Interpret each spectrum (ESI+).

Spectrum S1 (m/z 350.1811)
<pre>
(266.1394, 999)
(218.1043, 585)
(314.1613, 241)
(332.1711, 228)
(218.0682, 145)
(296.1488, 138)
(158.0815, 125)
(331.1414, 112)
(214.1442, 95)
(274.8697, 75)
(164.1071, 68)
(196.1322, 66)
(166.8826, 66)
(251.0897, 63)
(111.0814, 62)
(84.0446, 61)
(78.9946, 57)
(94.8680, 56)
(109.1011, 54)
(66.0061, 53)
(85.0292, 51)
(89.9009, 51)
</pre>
Precursor loses H2O to 332.1711, 2 H2O to 314.1613, 3 H2O to 296.1488. Fragments with one fitting formula: 158.0815 C7H12NO3+, 109.1011 C8H13+, 85.0292 C4H5O2+, 84.0446 C4H6NO+. No confident formula. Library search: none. Observed at 39 s.

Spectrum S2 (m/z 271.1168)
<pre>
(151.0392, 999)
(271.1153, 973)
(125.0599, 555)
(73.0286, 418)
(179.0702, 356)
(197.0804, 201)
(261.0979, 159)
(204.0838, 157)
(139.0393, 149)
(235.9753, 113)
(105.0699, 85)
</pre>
Precursor loses C6H10O4 to 125.0599. Formula candidates: C13H19O6+ 0.57. The first would be C13H18O6 as [M+H]+. Assuming C13H19O6+: peaks explained: 197.0804 C10H13O4+, 179.0702 C10H11O3+, 151.0392 C8H7O3+, 139.0393 C7H7O3+, 125.0599 C7H9O2+, 105.0699 C8H9+, 73.0286 C3H5O2+. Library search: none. Observed at 88 s.

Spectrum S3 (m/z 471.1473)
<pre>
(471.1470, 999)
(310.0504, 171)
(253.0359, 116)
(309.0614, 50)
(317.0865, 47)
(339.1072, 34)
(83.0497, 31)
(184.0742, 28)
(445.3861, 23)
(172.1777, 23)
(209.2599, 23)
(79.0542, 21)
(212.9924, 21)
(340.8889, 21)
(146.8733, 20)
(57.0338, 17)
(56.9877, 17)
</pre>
Fragments with one fitting formula: 83.0497 C5H7O+, 79.0542 C6H7+, 57.0338 C3H5O+. No confident formula. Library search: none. Observed at 134 s.

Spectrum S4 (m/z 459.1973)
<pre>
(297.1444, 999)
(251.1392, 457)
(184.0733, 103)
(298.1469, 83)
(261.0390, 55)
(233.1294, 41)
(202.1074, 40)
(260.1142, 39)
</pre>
Precursor loses C6H10O5 to 297.1444. No confident formula. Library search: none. Observed at 139 s.

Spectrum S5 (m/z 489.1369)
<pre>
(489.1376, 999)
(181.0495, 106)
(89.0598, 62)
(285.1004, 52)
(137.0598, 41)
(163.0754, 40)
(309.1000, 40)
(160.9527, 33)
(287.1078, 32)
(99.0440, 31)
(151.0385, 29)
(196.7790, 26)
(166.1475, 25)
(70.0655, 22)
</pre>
Fragments with one fitting formula: 99.0440 C5H7O2+, 89.0598 C4H9O2+, 70.0655 C4H8N+. Formula candidates: C14H32N2NaO11P2+ 0.15. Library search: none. Observed at 180 s.

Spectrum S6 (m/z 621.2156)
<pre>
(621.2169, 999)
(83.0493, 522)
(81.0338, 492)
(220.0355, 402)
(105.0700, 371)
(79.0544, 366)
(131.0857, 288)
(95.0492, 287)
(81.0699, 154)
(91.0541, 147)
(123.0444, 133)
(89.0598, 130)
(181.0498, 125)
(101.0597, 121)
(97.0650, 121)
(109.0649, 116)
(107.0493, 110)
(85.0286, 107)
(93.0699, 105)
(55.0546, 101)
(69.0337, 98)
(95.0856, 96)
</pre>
C28H38NaO14+; most likely C28H38O14 as [M+Na]+. No structure assigned. This scan alone may not settle the call. Observed at 191 s.
Assigned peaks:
  621.2169: precursor
  181.0498: C9H9O4+
  131.0857: C10H11+
  123.0444: C7H7O2+
  109.0649: C7H9O+
  107.0493: C7H7O+
  105.0700: C8H9+
  101.0597: C5H9O2+
  97.0650: C6H9O+
  95.0856: C7H11+
  95.0492: C6H7O+
  93.0699: C7H9+
  91.0541: C7H7+
  89.0598: C4H9O2+
  85.0286: C4H5O2+
  83.0493: C5H7O+
  81.0699: C6H9+
  81.0338: C5H5O+
  79.0544: C6H7+
  69.0337: C4H5O+
  55.0546: C4H7+
Ranked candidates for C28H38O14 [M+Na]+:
  COc1cc(C(=O)OCC2OC(OC(C=CC3(O)C4(C)COC3(C)CC(=O)C4)CO)C(O)C(O)C2O)cc(OC)c1O (in silico) (5%)
  COc1cc(CCCO)ccc1OC(CO)COC1OC(COC(=O)c2cc(OC)c(O)c(OC)c2)C(O)C(O)C1O (in silico) (5%)
  not listed (90%)

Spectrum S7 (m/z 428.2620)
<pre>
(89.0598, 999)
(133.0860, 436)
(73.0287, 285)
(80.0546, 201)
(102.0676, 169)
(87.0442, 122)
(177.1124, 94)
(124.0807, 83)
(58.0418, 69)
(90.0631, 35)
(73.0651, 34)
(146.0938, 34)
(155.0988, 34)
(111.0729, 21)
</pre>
Fragments with one fitting formula: 133.0860 C6H13O3+, 89.0598 C4H9O2+, 87.0442 C4H7O2+, 73.0287 C3H5O2+. Formula candidates: C20H39NNaO7+ 0.11. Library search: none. Observed at 202 s.

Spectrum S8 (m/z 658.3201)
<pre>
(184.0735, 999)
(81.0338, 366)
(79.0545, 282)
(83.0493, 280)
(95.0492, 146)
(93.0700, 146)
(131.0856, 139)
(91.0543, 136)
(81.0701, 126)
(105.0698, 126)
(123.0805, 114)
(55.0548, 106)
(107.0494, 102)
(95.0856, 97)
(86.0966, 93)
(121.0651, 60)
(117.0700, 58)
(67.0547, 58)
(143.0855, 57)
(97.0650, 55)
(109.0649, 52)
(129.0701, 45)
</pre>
Fragments with one fitting formula: 143.0855 C11H11+, 131.0856 C10H11+, 123.0805 C8H11O+, 121.0651 C8H9O+, 117.0700 C9H9+, 109.0649 C7H9O+, 107.0494 C7H7O+, 105.0698 C8H9+, 97.0650 C6H9O+, 95.0856 C7H11+, 95.0492 C6H7O+, 93.0700 C7H9+, 91.0543 C7H7+, 86.0966 C5H12N+, 83.0493 C5H7O+, 81.0701 C6H9+, 81.0338 C5H5O+, 79.0545 C6H7+, 67.0547 C5H7+, 55.0548 C4H7+. Formula candidates: C28H53NO14P+ 0.26. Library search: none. Observed at 214 s.

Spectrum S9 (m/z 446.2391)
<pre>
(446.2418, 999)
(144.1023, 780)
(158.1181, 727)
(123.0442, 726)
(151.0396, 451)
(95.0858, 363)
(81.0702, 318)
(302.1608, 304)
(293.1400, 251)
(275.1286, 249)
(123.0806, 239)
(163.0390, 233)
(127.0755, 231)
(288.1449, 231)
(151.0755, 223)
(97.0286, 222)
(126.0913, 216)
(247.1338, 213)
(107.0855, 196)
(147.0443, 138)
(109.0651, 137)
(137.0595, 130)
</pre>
Fragments with one fitting formula: 158.1181 C8H16NO2+, 144.1023 C7H14NO2+, 127.0755 C7H11O2+, 126.0913 C7H12NO+, 123.0806 C8H11O+, 123.0442 C7H7O2+, 109.0651 C7H9O+, 107.0855 C8H11+, 97.0286 C5H5O2+, 95.0858 C7H11+, 81.0702 C6H9+. No confident formula. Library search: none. Observed at 215 s.

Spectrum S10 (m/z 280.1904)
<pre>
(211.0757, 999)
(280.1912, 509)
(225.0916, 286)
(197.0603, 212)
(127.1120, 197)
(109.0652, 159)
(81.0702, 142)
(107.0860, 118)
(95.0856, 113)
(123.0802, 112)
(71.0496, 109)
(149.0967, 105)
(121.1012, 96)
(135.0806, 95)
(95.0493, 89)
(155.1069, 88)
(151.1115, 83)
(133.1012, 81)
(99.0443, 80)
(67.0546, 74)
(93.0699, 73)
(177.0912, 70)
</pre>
Best ion formula, uncertain: C16H26NO3+. Observed at 239 s.

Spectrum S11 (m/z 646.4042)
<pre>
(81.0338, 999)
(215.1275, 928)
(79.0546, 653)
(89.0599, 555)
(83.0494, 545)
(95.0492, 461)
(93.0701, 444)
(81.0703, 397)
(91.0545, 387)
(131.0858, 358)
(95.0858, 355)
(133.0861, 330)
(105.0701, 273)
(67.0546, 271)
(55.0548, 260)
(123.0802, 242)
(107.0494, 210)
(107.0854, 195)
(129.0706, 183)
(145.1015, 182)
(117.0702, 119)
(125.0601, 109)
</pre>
Fragments with one fitting formula: 145.1015 C11H13+, 133.0861 C6H13O3+, 131.0858 C10H11+, 129.0706 C10H9+, 125.0601 C7H9O2+, 117.0702 C9H9+, 107.0854 C8H11+, 107.0494 C7H7O+, 105.0701 C8H9+, 95.0858 C7H11+, 95.0492 C6H7O+, 93.0701 C7H9+, 91.0545 C7H7+, 89.0599 C4H9O2+, 83.0494 C5H7O+, 81.0703 C6H9+, 81.0338 C5H5O+, 79.0546 C6H7+, 67.0546 C5H7+, 55.0548 C4H7+. No confident formula. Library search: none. Observed at 247 s.

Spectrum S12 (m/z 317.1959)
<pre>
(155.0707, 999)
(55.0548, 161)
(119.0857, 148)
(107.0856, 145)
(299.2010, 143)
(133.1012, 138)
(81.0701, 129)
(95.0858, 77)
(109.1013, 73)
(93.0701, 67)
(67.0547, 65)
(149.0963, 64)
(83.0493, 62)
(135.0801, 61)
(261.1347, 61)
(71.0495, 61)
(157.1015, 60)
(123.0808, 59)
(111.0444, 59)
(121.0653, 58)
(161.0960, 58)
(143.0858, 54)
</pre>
Formula candidates: C16H29O6+ 0.78. The first would be C16H28O6 as [M+H]+. Assuming C16H29O6+: assigned ions: 161.0960 C11H13O+, 157.1015 C12H13+, 155.0707 C8H11O3+, 149.0963 C10H13O+, 143.0858 C11H11+, 135.0801 C9H11O+, 133.1012 C10H13+, 123.0808 C8H11O+, 121.0653 C8H9O+, 119.0857 C9H11+, 111.0444 C6H7O2+, 109.1013 C8H13+, 107.0856 C8H11+, 95.0858 C7H11+, 93.0701 C7H9+, 83.0493 C5H7O+, 81.0701 C6H9+, 71.0495 C4H7O+, 67.0547 C5H7+, 55.0548 C4H7+. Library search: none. Observed at 266 s.

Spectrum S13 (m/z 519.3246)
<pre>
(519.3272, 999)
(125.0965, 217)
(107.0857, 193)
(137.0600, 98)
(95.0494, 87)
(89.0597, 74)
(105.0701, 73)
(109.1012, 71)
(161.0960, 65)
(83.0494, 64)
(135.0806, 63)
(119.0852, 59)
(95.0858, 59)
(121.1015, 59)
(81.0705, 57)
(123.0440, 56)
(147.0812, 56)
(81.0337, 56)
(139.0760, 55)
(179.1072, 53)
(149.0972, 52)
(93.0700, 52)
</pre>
Fragments with one fitting formula: 139.0760 C8H11O2+, 135.0806 C9H11O+, 125.0965 C8H13O+, 123.0440 C7H7O2+, 121.1015 C9H13+, 119.0852 C9H11+, 109.1012 C8H13+, 107.0857 C8H11+, 105.0701 C8H9+, 95.0858 C7H11+, 95.0494 C6H7O+, 93.0700 C7H9+, 89.0597 C4H9O2+, 83.0494 C5H7O+, 81.0705 C6H9+, 81.0337 C5H5O+. Formula candidates: C37H43O2+ 0.26. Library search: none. Observed at 267 s.

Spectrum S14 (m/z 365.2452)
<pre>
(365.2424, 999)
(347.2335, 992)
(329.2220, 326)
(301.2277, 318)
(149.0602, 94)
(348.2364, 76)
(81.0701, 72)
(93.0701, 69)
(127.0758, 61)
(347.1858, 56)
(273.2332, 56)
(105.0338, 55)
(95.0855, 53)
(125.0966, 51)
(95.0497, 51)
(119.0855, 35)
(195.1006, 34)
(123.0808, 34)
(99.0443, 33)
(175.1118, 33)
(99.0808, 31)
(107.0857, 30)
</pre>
Fragments with one fitting formula: 127.0758 C7H11O2+, 125.0966 C8H13O+, 95.0855 C7H11+, 95.0497 C6H7O+, 93.0701 C7H9+, 81.0701 C6H9+. No confident formula. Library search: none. Observed at 297 s.

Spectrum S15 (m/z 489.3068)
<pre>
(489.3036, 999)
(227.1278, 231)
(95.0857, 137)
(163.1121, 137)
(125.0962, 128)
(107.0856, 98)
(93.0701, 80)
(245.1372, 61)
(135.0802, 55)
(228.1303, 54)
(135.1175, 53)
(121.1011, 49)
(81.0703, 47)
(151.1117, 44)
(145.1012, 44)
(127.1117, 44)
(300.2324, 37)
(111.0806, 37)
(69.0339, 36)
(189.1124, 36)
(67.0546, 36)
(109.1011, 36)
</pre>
Fragments with one fitting formula: 163.1121 C11H15O+, 151.1117 C10H15O+, 145.1012 C11H13+, 135.1175 C10H15+, 127.1117 C8H15O+, 125.0962 C8H13O+, 121.1011 C9H13+, 111.0806 C7H11O+, 109.1011 C8H13+, 107.0856 C8H11+, 95.0857 C7H11+, 93.0701 C7H9+, 81.0703 C6H9+, 69.0339 C4H5O+, 67.0546 C5H7+. Formula candidates: C26H41N4O5+ 0.22. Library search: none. Observed at 304 s.

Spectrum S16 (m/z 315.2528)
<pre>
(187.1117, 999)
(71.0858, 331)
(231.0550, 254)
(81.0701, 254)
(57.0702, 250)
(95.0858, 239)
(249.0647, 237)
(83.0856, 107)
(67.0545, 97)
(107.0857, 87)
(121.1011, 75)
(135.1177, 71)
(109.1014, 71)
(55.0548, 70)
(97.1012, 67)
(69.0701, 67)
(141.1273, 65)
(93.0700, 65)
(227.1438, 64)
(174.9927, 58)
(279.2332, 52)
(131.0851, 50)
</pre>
Ion formula C18H35O4+; adduct and structure open. Observed at 363 s.

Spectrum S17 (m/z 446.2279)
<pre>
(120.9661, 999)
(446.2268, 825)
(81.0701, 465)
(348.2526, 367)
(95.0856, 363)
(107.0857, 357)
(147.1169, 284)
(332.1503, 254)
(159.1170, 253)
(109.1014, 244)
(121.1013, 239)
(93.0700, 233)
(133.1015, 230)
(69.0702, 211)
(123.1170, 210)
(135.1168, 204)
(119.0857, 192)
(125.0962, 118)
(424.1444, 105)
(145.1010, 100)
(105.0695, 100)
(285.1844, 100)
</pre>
Precursor loses H3PO4 to 348.2526. Fragments with one fitting formula: 159.1170 C12H15+, 147.1169 C11H15+, 145.1010 C11H13+, 135.1168 C10H15+, 133.1015 C10H13+, 125.0962 C8H13O+, 123.1170 C9H15+, 121.1013 C9H13+, 119.0857 C9H11+, 109.1014 C8H13+, 107.0857 C8H11+, 105.0695 C8H9+, 95.0856 C7H11+, 93.0700 C7H9+, 81.0701 C6H9+, 69.0702 C5H9+. No confident formula. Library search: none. Observed at 367 s.

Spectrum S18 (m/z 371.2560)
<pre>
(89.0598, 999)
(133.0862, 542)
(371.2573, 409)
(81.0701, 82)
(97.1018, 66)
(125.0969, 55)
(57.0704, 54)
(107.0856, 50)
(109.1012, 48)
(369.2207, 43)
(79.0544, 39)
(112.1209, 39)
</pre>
Fragments with one fitting formula: 133.0862 C6H13O3+, 107.0856 C8H11+, 97.1018 C7H13+, 89.0598 C4H9O2+, 81.0701 C6H9+, 57.0704 C4H9+. No confident formula. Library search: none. Observed at 449 s.

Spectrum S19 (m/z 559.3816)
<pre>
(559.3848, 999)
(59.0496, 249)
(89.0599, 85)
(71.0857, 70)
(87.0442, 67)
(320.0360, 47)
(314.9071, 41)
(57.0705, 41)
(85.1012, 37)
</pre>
Fragments with one fitting formula: 89.0599 C4H9O2+, 87.0442 C4H7O2+, 85.1012 C6H13+, 71.0857 C5H11+, 59.0496 C3H7O+, 57.0705 C4H9+. Formula candidates: C28H56NaO9+ 0.31. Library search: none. Observed at 449 s.

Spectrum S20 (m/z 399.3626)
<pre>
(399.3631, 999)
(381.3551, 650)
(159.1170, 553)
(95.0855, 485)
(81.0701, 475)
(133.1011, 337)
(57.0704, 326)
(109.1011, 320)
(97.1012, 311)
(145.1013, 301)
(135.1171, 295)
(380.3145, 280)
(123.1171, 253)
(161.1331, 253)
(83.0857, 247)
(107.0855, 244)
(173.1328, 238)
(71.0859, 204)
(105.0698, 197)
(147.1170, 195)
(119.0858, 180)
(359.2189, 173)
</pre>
Ion formula C28H47O+; adduct and structure open. Class: Steroids and steroid derivatives. Observed at 495 s.
Assigned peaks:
  399.3631: precursor
  173.1328: C13H17+
  161.1331: C12H17+
  159.1170: C12H15+
  147.1170: C11H15+
  145.1013: C11H13+
  135.1171: C10H15+
  133.1011: C10H13+
  123.1171: C9H15+
  119.0858: C9H11+
  109.1011: C8H13+
  107.0855: C8H11+
  105.0698: C8H9+
  97.1012: C7H13+
  95.0855: C7H11+
  83.0857: C6H11+
  81.0701: C6H9+
  71.0859: C5H11+
  57.0704: C4H9+

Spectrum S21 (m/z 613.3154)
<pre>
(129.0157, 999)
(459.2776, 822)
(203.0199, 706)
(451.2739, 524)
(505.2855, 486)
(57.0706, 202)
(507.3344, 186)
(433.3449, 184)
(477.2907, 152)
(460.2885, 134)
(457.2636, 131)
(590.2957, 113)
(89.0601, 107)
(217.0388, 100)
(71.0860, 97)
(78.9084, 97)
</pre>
Fragments with one fitting formula: 89.0601 C4H9O2+, 71.0860 C5H11+. No confident formula. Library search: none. Observed at 500 s.

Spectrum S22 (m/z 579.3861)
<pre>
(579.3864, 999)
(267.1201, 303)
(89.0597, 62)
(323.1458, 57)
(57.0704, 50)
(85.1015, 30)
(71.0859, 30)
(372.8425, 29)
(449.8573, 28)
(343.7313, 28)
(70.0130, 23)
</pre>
Best ion formula, uncertain: C31H56NaO8+. Observed at 504 s.
Assigned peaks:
  579.3864: precursor
  323.1458: C15H24NaO6+
  267.1201: C12H20NaO5+
  85.1015: C6H13+
  71.0859: C5H11+
  57.0704: C4H9+

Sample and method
MS platform: Q Exactive
This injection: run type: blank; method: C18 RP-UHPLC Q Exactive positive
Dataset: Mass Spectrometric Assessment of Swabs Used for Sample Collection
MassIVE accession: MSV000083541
